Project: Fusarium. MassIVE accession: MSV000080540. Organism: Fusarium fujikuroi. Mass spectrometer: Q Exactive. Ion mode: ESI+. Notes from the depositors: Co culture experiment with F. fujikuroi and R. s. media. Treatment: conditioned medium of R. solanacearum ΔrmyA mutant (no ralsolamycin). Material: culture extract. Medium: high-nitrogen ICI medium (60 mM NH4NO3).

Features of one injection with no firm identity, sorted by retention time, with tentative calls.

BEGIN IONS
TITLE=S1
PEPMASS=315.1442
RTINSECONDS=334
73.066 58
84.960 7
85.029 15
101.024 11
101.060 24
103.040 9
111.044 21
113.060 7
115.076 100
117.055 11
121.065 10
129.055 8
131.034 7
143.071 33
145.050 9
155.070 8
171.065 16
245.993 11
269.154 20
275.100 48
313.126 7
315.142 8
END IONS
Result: Low-mass fragments fit 117.055 C5H9O3+, 103.040 C4H7O3+, 101.024 C4H5O3+, 85.029 C4H5O2+, 73.066 C4H9O+.

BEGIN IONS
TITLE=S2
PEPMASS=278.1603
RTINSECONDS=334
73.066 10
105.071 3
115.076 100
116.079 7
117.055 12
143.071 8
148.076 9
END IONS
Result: Ranked ion formulas (unconfirmed): C12H24NO6+ 0.71. Under C12H24NO6+: peaks explained: 117.055 C5H9O3+, 115.076 C6H11O2+, 73.066 C4H9O+.

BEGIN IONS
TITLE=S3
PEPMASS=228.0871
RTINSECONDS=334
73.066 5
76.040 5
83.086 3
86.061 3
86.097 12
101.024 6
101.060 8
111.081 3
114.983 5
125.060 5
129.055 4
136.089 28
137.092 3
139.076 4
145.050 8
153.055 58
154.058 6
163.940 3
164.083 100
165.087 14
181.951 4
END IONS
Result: Best ion formula, uncertain: C10H14NO5+. This ion alone may not settle the call.

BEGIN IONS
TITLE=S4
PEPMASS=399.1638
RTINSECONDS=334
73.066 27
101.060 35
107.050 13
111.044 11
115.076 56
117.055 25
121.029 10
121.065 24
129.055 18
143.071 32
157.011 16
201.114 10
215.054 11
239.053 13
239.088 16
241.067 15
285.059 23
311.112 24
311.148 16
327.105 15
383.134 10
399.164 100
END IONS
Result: Low-mass fragments fit 117.055 C5H9O3+, 73.066 C4H9O+.

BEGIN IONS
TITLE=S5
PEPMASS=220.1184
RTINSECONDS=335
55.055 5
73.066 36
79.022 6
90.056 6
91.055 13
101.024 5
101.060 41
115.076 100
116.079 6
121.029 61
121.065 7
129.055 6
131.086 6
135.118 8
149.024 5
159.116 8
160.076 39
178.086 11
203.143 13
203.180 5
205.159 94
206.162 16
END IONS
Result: Low-mass fragments fit 101.060 C5H9O2+, 101.024 C4H5O3+, 90.056 C3H8NO2+, 73.066 C4H9O+.

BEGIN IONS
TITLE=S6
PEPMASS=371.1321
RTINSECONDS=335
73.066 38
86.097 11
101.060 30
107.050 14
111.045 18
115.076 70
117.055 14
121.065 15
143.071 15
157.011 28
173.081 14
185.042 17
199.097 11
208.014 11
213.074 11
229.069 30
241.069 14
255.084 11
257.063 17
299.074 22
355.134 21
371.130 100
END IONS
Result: Low-mass fragments fit 117.055 C5H9O3+, 101.060 C5H9O2+, 86.097 C5H12N+, 73.066 C4H9O+.

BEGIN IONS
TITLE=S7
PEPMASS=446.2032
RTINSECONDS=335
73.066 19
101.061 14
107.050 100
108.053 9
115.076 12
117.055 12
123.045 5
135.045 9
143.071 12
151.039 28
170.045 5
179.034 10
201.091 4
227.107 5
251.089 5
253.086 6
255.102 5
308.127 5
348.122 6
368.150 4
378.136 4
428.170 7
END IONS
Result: Low-mass fragments fit 117.055 C5H9O3+, 101.061 C5H9O2+, 73.066 C4H9O+.

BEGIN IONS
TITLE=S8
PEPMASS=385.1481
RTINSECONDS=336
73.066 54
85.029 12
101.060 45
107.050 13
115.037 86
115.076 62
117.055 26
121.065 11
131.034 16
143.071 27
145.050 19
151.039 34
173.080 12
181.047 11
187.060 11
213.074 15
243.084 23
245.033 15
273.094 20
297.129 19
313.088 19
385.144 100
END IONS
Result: Low-mass fragments fit 117.055 C5H9O3+, 107.050 C7H7O+, 101.060 C5H9O2+, 85.029 C4H5O2+, 73.066 C4H9O+.

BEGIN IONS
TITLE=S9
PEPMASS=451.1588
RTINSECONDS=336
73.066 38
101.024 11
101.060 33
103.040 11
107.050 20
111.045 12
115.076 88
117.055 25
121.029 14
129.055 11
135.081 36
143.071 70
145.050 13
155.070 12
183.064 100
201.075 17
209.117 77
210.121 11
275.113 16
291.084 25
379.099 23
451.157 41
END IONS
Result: Ranked ion formulas (unconfirmed): C20H28NaO10+ 0.10. Low-mass fragments fit 117.055 C5H9O3+, 103.040 C4H7O3+, 101.060 C5H9O2+, 101.024 C4H5O3+, 73.066 C4H9O+.

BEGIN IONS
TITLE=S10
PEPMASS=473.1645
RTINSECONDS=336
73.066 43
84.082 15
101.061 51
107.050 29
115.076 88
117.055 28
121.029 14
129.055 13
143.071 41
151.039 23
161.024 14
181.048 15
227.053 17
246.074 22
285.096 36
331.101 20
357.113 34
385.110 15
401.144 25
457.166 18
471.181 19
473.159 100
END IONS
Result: Low-mass fragments fit 117.055 C5H9O3+, 101.061 C5H9O2+, 84.082 C5H10N+, 73.066 C4H9O+.

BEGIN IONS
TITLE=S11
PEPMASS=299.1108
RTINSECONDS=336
57.035 3 C3H5O+
69.071 4 C5H9+
73.066 15 C4H9O+
83.086 4 C6H11+
101.061 15 C5H9O2+ (loss of C7H11NaO5)
115.076 21 C6H11O2+ (loss of C6H9NaO5)
117.055 36 C5H9O3+ (loss of C7H11NaO4)
121.065 7 C8H9O+ (loss of C4H11NaO6)
129.055 4 C6H9O3+ (loss of C6H11NaO4)
129.092 5 C7H13O2+ (loss of C5H7NaO5)
143.070 5
157.047 6 C5H10NaO4+ (loss of C7H10O3)
163.076 8 C10H11O2+ (loss of C2H9NaO5)
164.014 3
182.045 3
183.063 6 C7H12NaO4+ (loss of C5H8O3)
185.042 74 C6H10NaO5+ (loss of C6H10O2)
186.046 5
191.072 5 C11H11O3+ (loss of CH9NaO4)
199.059 7 C7H12NaO5+ (loss of C5H8O2)
209.082 5 C11H13O4+ (loss of CH7NaO3)
299.111 100 C12H20NaO7+ precursor
END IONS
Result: Best ion formula, uncertain: C12H20NaO7+.

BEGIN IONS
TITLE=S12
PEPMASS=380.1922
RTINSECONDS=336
69.071 12 C5H9+
73.066 50 C4H9O+
85.029 9 C4H5O2+
101.024 9 C4H5O3+
101.061 23 C5H9O2+
107.050 7 C7H7O+
115.076 100 C6H11O2+
117.055 32 C5H9O3+
121.065 7 C8H9O+
129.055 12 C6H9O3+
131.035 10 C5H7O4+
131.071 8 C6H11O3+
143.071 89
145.050 8 C6H9O4+
145.086 10 C7H13O3+
171.102 9 C9H15O3+
173.081 47 C8H13O4+
185.081 10 C9H13O4+ (loss of C7H17NO5)
187.061 9 C8H11O5+ (loss of C8H19NO4)
203.092 9 C9H15O5+ (loss of C7H15NO4)
315.159 10
345.153 9
END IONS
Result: C16H30NO9+; most likely C16H26O9 as [M+NH4]+. No structure assigned.

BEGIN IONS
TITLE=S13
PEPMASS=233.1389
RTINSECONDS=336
55.055 15 C4H7+ (loss of C7H14O5)
57.035 3
69.071 6 C5H9+ (loss of C6H12O5)
73.066 50 C4H9O+ (loss of C7H12O4)
79.055 13 C6H7+ (loss of C5H14O5)
81.071 16 C6H9+ (loss of C5H12O5)
89.024 8 C3H5O3+ (loss of C8H16O2)
97.066 16 C6H9O+ (loss of C5H12O4)
101.024 7 C4H5O3+ (loss of C7H16O2)
101.060 10 C5H9O2+ (loss of C6H12O3)
105.037 13
107.050 9 C7H7O+ (loss of C4H14O4)
115.076 20 C6H11O2+ (loss of C5H10O3)
117.055 8 C5H9O3+ (loss of C6H12O2)
123.048 6
125.060 12 C7H9O2+ (loss of C4H12O3)
129.055 8 C6H9O3+ (loss of C5H12O2)
133.029 6
135.045 6 C8H7O2+ (loss of C3H14O3)
143.071 100
144.074 8
END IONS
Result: Best ion formula, uncertain: C11H21O5+. The call may need more than this one scan.
Ranked candidates for C11H20O5 [M+H]+: 14% 6-O-(4-hydroxybutyl) 1-O-methyl hexanedioate, COC(=O)CCCCC(=O)OCCCCO; 9% 7-(4-hydroxybutoxy)-7-oxoheptanoic acid, O=C(O)CCCCCC(=O)OCCCCO; 77% other

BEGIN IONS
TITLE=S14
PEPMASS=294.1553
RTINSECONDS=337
57.035 4 C3H5O+
73.066 26 C4H9O+
85.029 3
101.061 10 C5H9O2+ (loss of C7H15NO5)
105.071 5 C8H9+ (loss of C4H15NO7)
115.076 100 C6H11O2+ (loss of C6H13NO5)
116.079 8
117.055 52 C5H9O3+ (loss of C7H15NO4)
118.058 3
121.029 6 C7H5O2+ (loss of C5H19NO5)
135.066 17 C5H11O4+ (loss of C7H13NO3)
143.071 56
144.074 5
145.050 4
159.065 3
220.061 5
255.120 30
END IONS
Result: C12H24NO7+; most likely C12H20O7 as [M+NH4]+. No structure assigned.

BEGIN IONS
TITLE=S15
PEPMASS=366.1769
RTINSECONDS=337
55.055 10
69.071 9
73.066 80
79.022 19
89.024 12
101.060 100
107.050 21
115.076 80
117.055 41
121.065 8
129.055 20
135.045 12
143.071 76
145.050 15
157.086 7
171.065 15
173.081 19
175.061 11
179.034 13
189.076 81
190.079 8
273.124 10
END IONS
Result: Ranked ion formulas (unconfirmed): C16H32NO4S2+ 0.10. Low-mass fragments fit 117.055 C5H9O3+, 101.060 C5H9O2+, 89.024 C3H5O3+, 73.066 C4H9O+, 69.071 C5H9+, 55.055 C4H7+.

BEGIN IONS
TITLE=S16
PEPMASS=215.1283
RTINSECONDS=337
57.035 8 C3H5O+ (loss of C8H14O3)
67.055 4 C5H7+ (loss of C6H12O4)
71.050 11 C4H7O+ (loss of C7H12O3)
73.066 29 C4H9O+ (loss of C7H10O3)
83.050 6 C5H7O+ (loss of C6H12O3)
85.029 4
87.045 9 C4H7O2+ (loss of C7H12O2)
99.045 6 C5H7O2+ (loss of C6H12O2)
101.024 5 C4H5O3+ (loss of C7H14O)
101.060 88 C5H9O2+ (loss of C6H10O2)
102.064 5
109.029 21 C6H5O2+ (loss of C5H14O2)
111.045 21 C6H7O2+ (loss of C5H12O2)
115.039 6 C5H7O3+ (loss of C6H12O)
115.076 100 C6H11O2+ (loss of C5H8O2)
116.079 8
117.055 15 C5H9O3+ (loss of C6H10O)
129.055 31 C6H9O3+ (loss of C5H10O)
143.062 6
145.050 44 C6H9O4+ (loss of C5H10)
171.066 4 C8H11O4+ (loss of C3H8)
173.081 26 C8H13O4+ (loss of C3H6)
END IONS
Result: Best ion formula, uncertain: C11H19O4+.

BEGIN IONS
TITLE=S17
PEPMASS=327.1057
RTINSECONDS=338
71.087 7 C5H11+
73.066 18 C4H9O+
101.061 9 C5H9O2+
107.050 21 C7H7O+
113.060 4 C6H9O2+
115.076 25 C6H11O2+
117.055 22 C5H9O3+
121.029 7 C7H5O2+
143.071 6
145.050 4 C6H9O4+ (loss of C7H11NaO4)
151.039 26 C8H7O3+ (loss of C5H13NaO5)
161.023 5 C9H5O3+ (loss of C4H15NaO5)
179.034 4 C9H7O4+ (loss of C4H13NaO4)
185.042 9 C6H10NaO5+ (loss of C7H10O3)
223.096 6 C10H16NaO4+ (loss of C3H4O4)
227.053 4 C8H12NaO6+ (loss of C5H8O2)
239.089 5 C10H16NaO5+ (loss of C3H4O3)
251.091 7
279.076 5
281.187 8
325.127 4
327.106 100 C13H20NaO8+ precursor
END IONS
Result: Best ion formula, uncertain: C13H20NaO8+. This ion alone may not settle the call.

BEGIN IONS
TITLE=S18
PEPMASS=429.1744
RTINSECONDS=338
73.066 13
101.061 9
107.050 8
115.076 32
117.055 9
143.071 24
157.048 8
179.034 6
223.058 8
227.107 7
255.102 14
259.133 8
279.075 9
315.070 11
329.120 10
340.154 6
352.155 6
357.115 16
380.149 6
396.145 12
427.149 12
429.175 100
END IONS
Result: Low-mass fragments fit 117.055 C5H9O3+, 107.050 C7H7O+, 101.061 C5H9O2+, 73.066 C4H9O+.

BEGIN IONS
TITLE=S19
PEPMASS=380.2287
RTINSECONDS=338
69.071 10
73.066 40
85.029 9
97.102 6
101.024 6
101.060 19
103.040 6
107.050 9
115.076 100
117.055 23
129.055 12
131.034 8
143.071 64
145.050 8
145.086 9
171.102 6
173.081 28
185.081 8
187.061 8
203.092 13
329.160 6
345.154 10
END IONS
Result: Ranked ion formulas (unconfirmed): C17H34NO8+ 0.71. If right, neutral C17H30O8, [M+NH4]+. Under C17H34NO8+: main product ions: 203.092 C9H15O5+, 187.061 C8H11O5+, 185.081 C9H13O4+, 173.081 C8H13O4+, 171.102 C9H15O3+, 145.086 C7H13O3+, 145.050 C6H9O4+, 131.034 C5H7O4+, 129.055 C6H9O3+, 117.055 C5H9O3+, 115.076 C6H11O2+, 107.050 C7H7O+, 103.040 C4H7O3+, 101.060 C5H9O2+, 101.024 C4H5O3+, 97.102 C7H13+, 85.029 C4H5O2+, 73.066 C4H9O+, 69.071 C5H9+.

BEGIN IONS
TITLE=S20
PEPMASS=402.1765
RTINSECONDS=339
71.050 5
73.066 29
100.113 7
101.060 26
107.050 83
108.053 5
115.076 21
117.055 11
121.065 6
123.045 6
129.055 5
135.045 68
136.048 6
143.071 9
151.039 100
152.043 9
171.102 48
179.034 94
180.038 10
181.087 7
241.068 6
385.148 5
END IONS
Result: Low-mass fragments fit 123.045 C7H7O2+, 117.055 C5H9O3+, 101.060 C5H9O2+, 100.113 C6H14N+, 73.066 C4H9O+, 71.050 C4H7O+.

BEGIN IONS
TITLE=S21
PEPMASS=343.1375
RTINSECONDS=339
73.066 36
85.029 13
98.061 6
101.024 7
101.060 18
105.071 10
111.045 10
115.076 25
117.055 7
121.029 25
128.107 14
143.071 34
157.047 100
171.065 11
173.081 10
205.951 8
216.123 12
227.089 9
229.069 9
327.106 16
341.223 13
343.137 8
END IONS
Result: Low-mass fragments fit 117.055 C5H9O3+, 105.071 C8H9+, 101.060 C5H9O2+, 101.024 C4H5O3+, 98.061 C5H8NO+, 85.029 C4H5O2+, 73.066 C4H9O+.

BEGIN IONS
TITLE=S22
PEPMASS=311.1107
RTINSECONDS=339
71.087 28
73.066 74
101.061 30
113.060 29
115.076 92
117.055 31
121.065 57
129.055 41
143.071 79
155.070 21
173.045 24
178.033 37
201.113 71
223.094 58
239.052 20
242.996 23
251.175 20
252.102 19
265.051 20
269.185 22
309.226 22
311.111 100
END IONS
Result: Low-mass fragments fit 117.055 C5H9O3+, 101.061 C5H9O2+, 73.066 C4H9O+, 71.087 C5H11+.
